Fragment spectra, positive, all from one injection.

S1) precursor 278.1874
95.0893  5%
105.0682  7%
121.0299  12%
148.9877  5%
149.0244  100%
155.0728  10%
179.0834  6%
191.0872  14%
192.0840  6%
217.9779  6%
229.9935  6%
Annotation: Ranked ion formulas (unconfirmed): C20H24N+ (42% of fragment height). Elutes at 307 s.

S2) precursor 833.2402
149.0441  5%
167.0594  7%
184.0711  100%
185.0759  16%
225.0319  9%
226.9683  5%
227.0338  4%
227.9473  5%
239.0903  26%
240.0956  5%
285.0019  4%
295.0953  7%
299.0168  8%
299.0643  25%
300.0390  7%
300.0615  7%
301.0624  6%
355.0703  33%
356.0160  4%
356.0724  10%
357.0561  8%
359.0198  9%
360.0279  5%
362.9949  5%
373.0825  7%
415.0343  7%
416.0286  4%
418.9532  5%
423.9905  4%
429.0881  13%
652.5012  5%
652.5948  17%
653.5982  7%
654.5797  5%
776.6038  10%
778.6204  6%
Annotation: Likely siloxane background ion. A better scan would help confirm this. Elutes at 481 s.

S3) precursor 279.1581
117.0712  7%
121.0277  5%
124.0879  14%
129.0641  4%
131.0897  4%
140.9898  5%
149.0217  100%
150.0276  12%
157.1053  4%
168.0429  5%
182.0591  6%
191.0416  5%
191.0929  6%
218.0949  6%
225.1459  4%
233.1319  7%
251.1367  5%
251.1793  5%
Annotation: C16H23O4+; most likely C16H22O4 as [M+H]+. No structure assigned. Class: Benzene and substituted derivatives. Elutes at 271 s.
Chance of each structure for C16H22O4 [M+H]+: Dibutyl phthalate, CCCCOC(=O)c1ccccc1C(=O)OCCCC: 29%; Diisobutyl phthalate, CC(C)COC(=O)c1ccccc1C(=O)OCC(C)C: 7%; something else: 64%
Peaks: 117.0712: C9H9+ (C7H14O4 lost); 121.0277: C7H5O2+ (C9H18O2 lost); 149.0217: C8H5O3+ (C8H18O lost)

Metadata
Source given for the study: animalia
Acquired on: maXis
Preparation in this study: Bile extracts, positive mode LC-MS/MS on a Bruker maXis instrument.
Material: bile
Method: positive mode LC-MS/MS, maXis
Project: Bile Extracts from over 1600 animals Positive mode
